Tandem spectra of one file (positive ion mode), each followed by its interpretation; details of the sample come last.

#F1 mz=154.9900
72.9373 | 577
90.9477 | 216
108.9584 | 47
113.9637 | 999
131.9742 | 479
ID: Reads as inorganic or metal-containing ion. Elutes at 258 s.

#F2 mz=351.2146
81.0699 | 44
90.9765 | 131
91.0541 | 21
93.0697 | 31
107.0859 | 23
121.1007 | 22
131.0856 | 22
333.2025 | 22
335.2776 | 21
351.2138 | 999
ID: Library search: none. Formula: undetermined. Small ions: 131.0856 C10H11+, 121.1007 C9H13+, 107.0859 C8H11+, 93.0697 C7H9+, 91.0541 C7H7+, 81.0699 C6H9+. Commonly read as 91.0541 (benzyl or tropylium), though other structures fit. Elutes at 257 s.

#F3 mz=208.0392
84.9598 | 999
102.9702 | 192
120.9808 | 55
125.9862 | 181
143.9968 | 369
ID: Probably not a sample metabolite as such: calcium adduct ion, CaC7H10N3O2+. Elutes at 257 s.

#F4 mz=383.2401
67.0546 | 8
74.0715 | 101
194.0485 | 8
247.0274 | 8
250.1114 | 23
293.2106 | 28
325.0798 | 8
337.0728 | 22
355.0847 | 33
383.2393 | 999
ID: Ion formula C19H36NaO6+; adduct and structure open. Another ion of the same compound would help confirm this. Elutes at 256 s.

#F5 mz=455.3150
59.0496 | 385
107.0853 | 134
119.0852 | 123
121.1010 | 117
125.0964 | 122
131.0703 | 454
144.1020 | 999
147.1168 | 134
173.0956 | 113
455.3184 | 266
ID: Ion formula C29H43O4+; adduct and structure open. A better scan would help confirm this. Elutes at 255 s.
Annotated peaks: 59.0496 = C3H7O+ | 107.0853 = C8H11+ | 119.0852 = C9H11+ | 121.1010 = C9H13+ | 125.0964 = C8H13O+ | 131.0703 = C6H11O3+ | 147.1168 = C11H15+ | 173.0956 = C12H13O+ | 455.3184 = C29H43O4+ (precursor)

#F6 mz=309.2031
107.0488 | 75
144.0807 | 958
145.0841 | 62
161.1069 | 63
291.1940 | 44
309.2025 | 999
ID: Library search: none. Tentative formulas, best first: C14H25N6O2+ (86% of fragment height). The first would be C14H24N6O2 as [M+H]+. If C14H25N6O2+: assigned ions: 291.1940 C14H23N6O+, 161.1069 C10H13N2+, 144.0807 C10H10N+, 107.0488 C7H7O+. Elutes at 251 s.

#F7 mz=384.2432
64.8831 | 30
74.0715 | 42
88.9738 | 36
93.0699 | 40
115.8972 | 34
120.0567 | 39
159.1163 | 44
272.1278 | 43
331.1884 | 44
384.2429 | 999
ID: Best ion formula, uncertain: C26H30N3+. Elutes at 250 s.

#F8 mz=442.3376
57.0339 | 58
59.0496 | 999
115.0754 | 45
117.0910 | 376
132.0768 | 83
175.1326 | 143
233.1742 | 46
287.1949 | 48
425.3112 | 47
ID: [M+NH4]+ of C21H44O8, probably PPG (7), CC(O)COC(C)COC(C)COC(C)COC(C)COC(C)COC(C)CO. Elutes at 254 s.
Ranked candidates for C21H44O8 [M+NH4]+: PPG (7), CC(O)COC(C)COC(C)COC(C)COC(C)COC(C)COC(C)CO 0.84 | CC(O)COCC(C)OCC(C)OCC(C)OCC(C)OCC(C)OCC(C)O 0.03 | something else 0.13
Annotated peaks: 57.0339 = C3H5O+ | 59.0496 = C3H7O+ | 115.0754 = C6H11O2+ | 117.0910 = C6H13O2+ | 175.1326 = C9H19O3+ | 233.1742 = C12H25O4+ | 425.3112 = C21H45O8+ (NH3 lost)

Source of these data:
Sample origin: Mus musculus
MS platform: Q Exactive
Preparation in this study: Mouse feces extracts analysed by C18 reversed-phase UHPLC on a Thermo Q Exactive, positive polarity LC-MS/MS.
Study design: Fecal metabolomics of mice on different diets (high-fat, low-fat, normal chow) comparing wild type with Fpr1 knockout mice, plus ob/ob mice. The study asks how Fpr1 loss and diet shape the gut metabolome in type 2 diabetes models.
Run details: medium: normal chow diet; genotype: Fpr1 knockout; material: feces
Study: SEED - Fpr1
